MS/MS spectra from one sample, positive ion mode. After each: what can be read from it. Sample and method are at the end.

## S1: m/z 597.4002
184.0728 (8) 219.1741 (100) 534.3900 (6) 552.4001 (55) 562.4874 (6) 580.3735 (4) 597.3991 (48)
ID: Tentative composition C34H53N4O5+. Another ion of the same compound would help confirm this. Confidence 0.54. Observed at 3.4 min.
Fragment ions: 219.1741 C15H23O+; 552.4001 C33H52N4O3+•; 580.3735 C34H50N3O5+; 597.3991 C34H53N4O5+ precursor

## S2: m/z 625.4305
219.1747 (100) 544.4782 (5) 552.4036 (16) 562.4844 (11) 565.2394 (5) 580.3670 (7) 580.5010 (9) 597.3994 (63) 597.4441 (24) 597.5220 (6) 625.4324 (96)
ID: Losses from the precursor: C2H4 to 597.3994. Candidate ion formulas, none certain: C35H61O9+ (44% of fragment height). Observed at 3.4 min.

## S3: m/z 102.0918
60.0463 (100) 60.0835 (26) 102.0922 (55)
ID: Tentative composition C5H12NO+. Observed at 3.4 min.

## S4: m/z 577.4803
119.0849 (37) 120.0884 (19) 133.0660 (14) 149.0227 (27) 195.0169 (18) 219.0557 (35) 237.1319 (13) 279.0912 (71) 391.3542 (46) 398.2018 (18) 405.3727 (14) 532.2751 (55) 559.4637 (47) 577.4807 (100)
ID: Tentative composition C36H65O5+. This scan alone may not settle the call. Observed at 3.5 min.

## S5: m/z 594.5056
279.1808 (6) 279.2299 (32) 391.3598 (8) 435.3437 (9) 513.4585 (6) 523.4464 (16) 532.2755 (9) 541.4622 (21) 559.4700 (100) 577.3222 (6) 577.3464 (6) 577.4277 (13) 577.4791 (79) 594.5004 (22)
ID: Tentative composition C36H68NO5+. Confidence 0.68. Observed at 3.5 min.
Fragment ions: 279.2299 C18H31O2+; 435.3437 C27H47O4+; 541.4622 C36H61O3+; 559.4700 C36H63O4+; 577.4791 C36H65O5+

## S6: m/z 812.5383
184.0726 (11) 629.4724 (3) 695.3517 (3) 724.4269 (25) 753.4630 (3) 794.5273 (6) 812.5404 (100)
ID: Tentatively the lipid PC 36:5;O2 (C44H78NO10P, [M+H]+). Confidence 0.59. Observed at 3.5 min.
Fragment ions: 184.0726 C5H15NO4P+; 724.4269 C39H65O10P+•; 794.5273 C44H77NO9P+; 812.5404 C44H79NO10P+ precursor

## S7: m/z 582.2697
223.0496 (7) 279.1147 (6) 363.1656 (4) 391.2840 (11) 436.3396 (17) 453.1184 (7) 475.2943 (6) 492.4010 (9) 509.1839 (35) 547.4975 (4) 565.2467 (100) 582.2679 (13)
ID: Tentative composition C29H46NO7P2+. Confidence 0.59. Observed at 3.5 min.
Fragment ions: 223.0496 C4H17O6P2+; 279.1147 C15H20O3P+; 391.2840 C24H39O4+; 436.3396 C26H46NO4+; 475.2943 C28H44O4P+; 509.1839 C25H35O7P2+; 565.2467 C29H43O7P2+; 582.2679 C29H46NO7P2+ precursor

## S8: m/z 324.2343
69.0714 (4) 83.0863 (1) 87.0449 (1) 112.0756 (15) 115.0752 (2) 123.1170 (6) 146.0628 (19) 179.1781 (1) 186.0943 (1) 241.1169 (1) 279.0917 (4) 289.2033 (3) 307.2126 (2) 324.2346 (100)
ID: Tentative composition C19H34NOS+. Confidence 0.51. Observed at 3.6 min.
Fragment ions: 83.0863 C6H11+; 112.0756 C6H10NO+; 123.1170 C9H15+; 146.0628 C6H12NOS+; 179.1781 C13H23+; 186.0943 C9H16NOS+; 324.2346 C19H34NOS+ precursor

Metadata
Run type: pooled QC
Study: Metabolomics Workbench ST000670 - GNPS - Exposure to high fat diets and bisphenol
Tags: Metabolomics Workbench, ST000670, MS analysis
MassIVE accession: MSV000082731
